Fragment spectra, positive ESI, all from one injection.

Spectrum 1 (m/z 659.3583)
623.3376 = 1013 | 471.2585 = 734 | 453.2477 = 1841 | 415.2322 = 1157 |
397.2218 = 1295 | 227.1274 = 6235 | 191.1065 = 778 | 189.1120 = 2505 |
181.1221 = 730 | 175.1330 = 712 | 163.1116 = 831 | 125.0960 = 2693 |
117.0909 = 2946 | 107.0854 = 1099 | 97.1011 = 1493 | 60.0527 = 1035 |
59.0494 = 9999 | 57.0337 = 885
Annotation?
Precursor loses 2 H2O to 623.3376. Small ions: 163.1116 C11H15O+, 125.0960 C8H13O+, 117.0909 C6H13O2+, 107.0854 C8H11+, 97.1011 C7H13+, 59.0494 C3H7O+, 57.0337 C3H5O+. Ranked ion formulas (unconfirmed): C40H51O8+ (89% of fragment height). tR 350 s.

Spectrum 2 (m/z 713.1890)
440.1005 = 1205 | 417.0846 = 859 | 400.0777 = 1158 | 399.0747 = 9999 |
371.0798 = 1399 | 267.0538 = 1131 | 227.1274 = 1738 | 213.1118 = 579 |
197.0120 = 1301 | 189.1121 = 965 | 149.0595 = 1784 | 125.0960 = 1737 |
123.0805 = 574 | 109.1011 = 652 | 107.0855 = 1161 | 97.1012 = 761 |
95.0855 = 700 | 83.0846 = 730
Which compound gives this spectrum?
Small ions: 125.0960 C8H13O+, 123.0805 C8H11O+, 109.1011 C8H13+, 107.0855 C8H11+, 97.1012 C7H13+, 95.0855 C7H11+. tR 360 s.

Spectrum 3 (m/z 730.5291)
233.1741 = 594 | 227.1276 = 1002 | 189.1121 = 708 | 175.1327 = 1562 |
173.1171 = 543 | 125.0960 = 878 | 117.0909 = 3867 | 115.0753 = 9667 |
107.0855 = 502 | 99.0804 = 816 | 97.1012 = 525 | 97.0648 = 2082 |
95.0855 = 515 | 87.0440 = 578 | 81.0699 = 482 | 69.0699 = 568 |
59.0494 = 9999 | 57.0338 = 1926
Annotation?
Ion C36H76NO13+, likely [M+NH4]+ of C36H72O13; structure open. tR 380 s.
Peaks:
57.0338 C3H5O+
59.0494 C3H7O+
69.0699 C5H9+
81.0699 C6H9+
87.0440 C4H7O2+
95.0855 C7H11+
97.0648 C6H9O+
97.1012 C7H13+
99.0804 C6H11O+
107.0855 C8H11+
115.0753 C6H11O2+
117.0909 C6H13O2+
125.0960 C8H13O+
173.1171 C9H17O3+
175.1327 C9H19O3+
189.1121 C9H17O4+
227.1276 C12H19O4+
233.1741 C12H25O4+

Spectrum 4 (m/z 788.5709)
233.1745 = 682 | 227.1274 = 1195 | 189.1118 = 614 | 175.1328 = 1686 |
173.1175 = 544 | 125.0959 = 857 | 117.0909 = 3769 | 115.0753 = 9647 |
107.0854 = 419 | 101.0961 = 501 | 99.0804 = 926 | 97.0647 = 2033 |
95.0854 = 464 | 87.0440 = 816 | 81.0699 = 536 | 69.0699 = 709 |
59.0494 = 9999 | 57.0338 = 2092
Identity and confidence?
Tentative composition C39H82NO14+. tR 399 s.
Peaks:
57.0338 C3H5O+
59.0494 C3H7O+
69.0699 C5H9+
81.0699 C6H9+
87.0440 C4H7O2+
95.0854 C7H11+
97.0647 C6H9O+
99.0804 C6H11O+
101.0961 C6H13O+
107.0854 C8H11+
115.0753 C6H11O2+
117.0909 C6H13O2+
125.0959 C8H13O+
173.1175 C9H17O3+
175.1328 C9H19O3+
189.1118 C9H17O4+
227.1274 C12H19O4+
233.1745 C12H25O4+

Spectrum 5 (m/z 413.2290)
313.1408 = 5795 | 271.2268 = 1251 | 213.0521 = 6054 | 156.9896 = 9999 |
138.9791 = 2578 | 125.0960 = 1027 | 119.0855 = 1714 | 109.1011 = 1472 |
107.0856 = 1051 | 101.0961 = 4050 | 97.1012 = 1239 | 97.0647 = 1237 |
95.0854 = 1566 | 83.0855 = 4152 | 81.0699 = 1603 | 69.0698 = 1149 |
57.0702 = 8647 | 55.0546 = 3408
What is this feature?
Ion C18H38O8P+, likely [M+H]+ of C18H37O8P; structure open. A better scan would help confirm this. tR 405 s.
Peaks:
55.0546 C4H7+
57.0702 C4H9+
69.0698 C5H9+
81.0699 C6H9+
83.0855 C6H11+
95.0854 C7H11+
97.0647 C6H9O+
97.1012 C7H13+
101.0961 C6H13O+
107.0856 C8H11+
109.1011 C8H13+
119.0855 C9H11+
125.0960 C8H13O+
138.9791 C2H4O5P+
156.9896 C2H6O6P+
213.0521 C6H14O6P+
271.2268 C16H31O3+
313.1408 C12H26O7P+
Possible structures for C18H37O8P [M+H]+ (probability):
0.14 CCCCOCCOP(=O)(OCCOCCCC)OCC(=O)OCCCC (in silico)
0.86 other

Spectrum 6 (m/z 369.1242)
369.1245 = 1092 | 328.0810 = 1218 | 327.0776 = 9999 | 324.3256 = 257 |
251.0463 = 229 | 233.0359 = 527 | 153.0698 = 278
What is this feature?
Tentatively 2-Isopropylphenyl diphenyl phosphate, CC(C)c1ccccc1OP(=O)(Oc1ccccc1)Oc1ccccc1 (C21H21O4P, [M+H]+). Class: Organic phosphoric acids and derivatives. tR 436 s.
Peaks:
233.0359 C12H10O3P+
327.0776 C18H16O4P+
369.1245 C21H22O4P+ (precursor)
Possible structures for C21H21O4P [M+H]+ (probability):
0.55 2-Isopropylphenyl diphenyl phosphate, CC(C)c1ccccc1OP(=O)(Oc1ccccc1)Oc1ccccc1
0.16 diphenyl (4-propan-2-ylphenyl) phosphate, CC(C)c1ccc(OP(=O)(Oc2ccccc2)Oc2ccccc2)cc1
0.29 other

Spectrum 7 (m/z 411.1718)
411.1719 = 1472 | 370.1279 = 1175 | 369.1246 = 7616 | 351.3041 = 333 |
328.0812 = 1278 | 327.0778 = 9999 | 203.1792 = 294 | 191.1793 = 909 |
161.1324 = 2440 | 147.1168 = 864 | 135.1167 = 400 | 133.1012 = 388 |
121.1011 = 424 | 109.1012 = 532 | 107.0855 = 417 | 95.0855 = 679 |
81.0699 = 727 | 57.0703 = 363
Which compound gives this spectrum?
Precursor loses C3H6 to 369.1246. Small ions: 161.1324 C12H17+, 147.1168 C11H15+, 109.1012 C8H13+, 95.0855 C7H11+, 81.0699 C6H9+. Ranked ion formulas (unconfirmed): C24H28O4P+ (86% of fragment height); C25H28ClO3+ (86% of fragment height). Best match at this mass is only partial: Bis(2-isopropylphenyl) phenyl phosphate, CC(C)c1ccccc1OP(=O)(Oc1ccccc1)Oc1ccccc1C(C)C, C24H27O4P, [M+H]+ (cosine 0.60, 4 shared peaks). tR 483 s.

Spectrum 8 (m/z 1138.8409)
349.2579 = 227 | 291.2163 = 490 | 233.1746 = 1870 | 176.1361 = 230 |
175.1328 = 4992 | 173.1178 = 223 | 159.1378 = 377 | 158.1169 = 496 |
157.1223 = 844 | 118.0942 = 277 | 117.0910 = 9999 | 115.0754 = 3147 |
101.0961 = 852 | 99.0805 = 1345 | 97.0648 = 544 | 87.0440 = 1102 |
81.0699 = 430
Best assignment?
Tentatively CC(O)COC(C)COC(C)COC(C)COC(C)COC(C)COC(C)COC(C)COC(C)COC(C)COC(C)COC(C)COC(C)COC(C)COC(C)COC(C)COC(C)COC(C)COC(C)CO (C57H116O20, [M+NH4]+). tR 484 s.
Peaks:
81.0699 C6H9+
87.0440 C4H7O2+
97.0648 C6H9O+
99.0805 C6H11O+
101.0961 C6H13O+
115.0754 C6H11O2+
117.0910 C6H13O2+
157.1223 C9H17O2+
158.1169 C8H16NO2+
175.1328 C9H19O3+
233.1746 C12H25O4+
291.2163 C15H31O5+
Possible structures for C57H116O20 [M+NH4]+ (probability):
0.62 CC(O)COC(C)COC(C)COC(C)COC(C)COC(C)COC(C)COC(C)COC(C)COC(C)COC(C)COC(C)COC(C)COC(C)COC(C)COC(C)COC(C)COC(C)COC(C)CO
0.38 other

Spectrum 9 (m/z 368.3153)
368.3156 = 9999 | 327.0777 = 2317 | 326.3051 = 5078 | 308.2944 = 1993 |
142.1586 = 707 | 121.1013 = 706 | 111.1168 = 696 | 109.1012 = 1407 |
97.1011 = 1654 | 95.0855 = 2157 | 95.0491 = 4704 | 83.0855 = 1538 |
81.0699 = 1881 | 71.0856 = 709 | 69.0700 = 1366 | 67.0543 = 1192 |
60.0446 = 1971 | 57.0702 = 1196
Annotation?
Tentative composition C22H42NO3+. tR 485 s.
Peaks:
57.0702 C4H9+
60.0446 C2H6NO+
67.0543 C5H7+
69.0700 C5H9+
71.0856 C5H11+
81.0699 C6H9+
83.0855 C6H11+
95.0491 C6H7O+
95.0855 C7H11+
97.1011 C7H13+
109.1012 C8H13+
111.1168 C8H15+
121.1013 C9H13+
142.1586 C9H20N+
308.2944 C20H38NO+
326.3051 C20H40NO2+
368.3156 C22H42NO3+ (precursor)

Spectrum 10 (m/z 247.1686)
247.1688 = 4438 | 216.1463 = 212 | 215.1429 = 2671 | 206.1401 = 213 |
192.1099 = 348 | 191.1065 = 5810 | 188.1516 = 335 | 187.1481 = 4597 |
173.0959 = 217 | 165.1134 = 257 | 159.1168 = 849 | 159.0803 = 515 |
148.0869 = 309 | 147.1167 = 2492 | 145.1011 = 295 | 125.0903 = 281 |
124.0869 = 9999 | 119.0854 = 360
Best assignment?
The ion at 124.0869 would be the monomer if this is a proton-bound dimer. Precursor loses CH4O to 215.1429, C4H8 to 191.1065, C2H4O2 to 187.1481. Small ions: 159.1168 C12H15+, 147.1167 C11H15+. tR 488 s.

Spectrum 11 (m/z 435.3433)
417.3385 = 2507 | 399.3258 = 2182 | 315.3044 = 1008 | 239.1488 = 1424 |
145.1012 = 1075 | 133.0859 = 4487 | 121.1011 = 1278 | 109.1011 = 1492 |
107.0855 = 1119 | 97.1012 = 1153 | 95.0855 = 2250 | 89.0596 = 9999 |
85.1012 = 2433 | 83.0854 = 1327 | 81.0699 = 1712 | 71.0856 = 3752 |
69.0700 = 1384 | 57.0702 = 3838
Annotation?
Small ions: 145.1012 C11H13+, 133.0859 C6H13O3+, 121.1011 C9H13+, 109.1011 C8H13+, 107.0855 C8H11+, 97.1012 C7H13+, 95.0855 C7H11+, 89.0596 C4H9O2+, 85.1012 C6H13+, 83.0854 C6H11+, 81.0699 C6H9+, 71.0856 C5H11+, 69.0700 C5H9+, 57.0702 C4H9+. Often a marker: 133.0859 (polyethylene glycol unit), 89.0596 (polyethylene glycol unit); isomers are possible. Ranked ion formulas (unconfirmed): C22H47N2O6+ (86% of fragment height). tR 491 s.

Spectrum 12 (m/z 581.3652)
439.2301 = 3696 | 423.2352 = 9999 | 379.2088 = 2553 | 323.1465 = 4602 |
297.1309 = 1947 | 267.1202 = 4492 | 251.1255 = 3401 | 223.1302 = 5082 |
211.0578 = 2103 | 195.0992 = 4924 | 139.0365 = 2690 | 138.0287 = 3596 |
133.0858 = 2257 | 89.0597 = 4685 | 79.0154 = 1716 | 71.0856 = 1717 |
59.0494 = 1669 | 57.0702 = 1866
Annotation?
Ion C30H54NaO9+, likely [M+Na]+ of C30H54O9; structure open. This ion alone may not settle the call. tR 510 s.
Peaks:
57.0702 C4H9+
59.0494 C3H7O+
71.0856 C5H11+
79.0154 C3H4NaO+
89.0597 C4H9O2+
133.0858 C6H13O3+
139.0365 C5H8NaO3+
195.0992 C9H16NaO3+
211.0578 C8H12NaO5+
223.1302 C11H20NaO3+
251.1255 C12H20NaO4+
267.1202 C12H20NaO5+
297.1309 C13H22NaO6+
323.1465 C15H24NaO6+
379.2088 C19H32NaO6+
423.2352 C21H36NaO7+
439.2301 C21H36NaO8+

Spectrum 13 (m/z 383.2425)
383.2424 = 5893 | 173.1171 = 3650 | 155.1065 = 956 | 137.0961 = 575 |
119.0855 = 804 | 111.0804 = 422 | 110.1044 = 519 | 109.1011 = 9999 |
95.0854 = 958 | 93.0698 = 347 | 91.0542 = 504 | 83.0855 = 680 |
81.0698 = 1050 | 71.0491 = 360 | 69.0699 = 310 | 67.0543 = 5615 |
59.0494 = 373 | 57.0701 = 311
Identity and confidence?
Ranked ion formulas (unconfirmed): C21H35O6+ (96% of fragment height). Assuming C21H35O6+: fragments: 173.1171 C9H17O3+, 155.1065 C9H15O2+, 137.0961 C9H13O+, 119.0855 C9H11+, 111.0804 C7H11O+, 109.1011 C8H13+, 95.0854 C7H11+, 91.0542 C7H7+, 83.0855 C6H11+, 81.0698 C6H9+, 67.0543 C5H7+. tR 513 s.

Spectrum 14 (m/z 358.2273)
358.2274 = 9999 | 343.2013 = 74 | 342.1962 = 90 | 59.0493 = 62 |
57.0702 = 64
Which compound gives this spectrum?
Tentative composition C24H28N3+. tR 540 s.
Peaks:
57.0702 C4H9+
342.1962 C23H24N3+
358.2274 C24H28N3+ (precursor)
Possible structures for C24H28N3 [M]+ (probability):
0.30 CNc1ccc(C(=C2C=CC(=[N+](C)C)C=C2)c2ccc(N(C)C)cc2)cc1
0.70 other

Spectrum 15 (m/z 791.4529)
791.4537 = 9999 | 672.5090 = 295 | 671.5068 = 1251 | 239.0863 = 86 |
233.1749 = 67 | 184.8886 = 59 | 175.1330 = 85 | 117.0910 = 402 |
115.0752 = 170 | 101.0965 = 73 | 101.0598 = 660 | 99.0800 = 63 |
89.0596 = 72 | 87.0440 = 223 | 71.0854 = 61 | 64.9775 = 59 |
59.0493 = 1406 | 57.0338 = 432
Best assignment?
Small ions: 117.0910 C6H13O2+, 115.0752 C6H11O2+, 101.0965 C6H13O+, 101.0598 C5H9O2+, 89.0596 C4H9O2+, 87.0440 C4H7O2+, 59.0493 C3H7O+, 57.0338 C3H5O+. tR 721 s.

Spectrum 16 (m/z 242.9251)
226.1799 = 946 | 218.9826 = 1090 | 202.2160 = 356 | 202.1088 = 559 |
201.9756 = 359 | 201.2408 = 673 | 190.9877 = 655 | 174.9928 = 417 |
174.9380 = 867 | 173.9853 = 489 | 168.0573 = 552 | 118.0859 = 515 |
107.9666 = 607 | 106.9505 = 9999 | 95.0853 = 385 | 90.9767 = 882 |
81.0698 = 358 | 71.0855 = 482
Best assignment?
Reads as salt cluster ion (C3HO4F3Na2K+). A better scan would help confirm this. tR 725 s.

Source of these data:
Source given for the study: built environment
MS platform: Q Exactive
Run details: setting: research building; surface location: couch_Rarmrest; material: leather surface swab; extract: 50% ethanol; method: C18 positive ESI Q Exactive Plus
Dataset: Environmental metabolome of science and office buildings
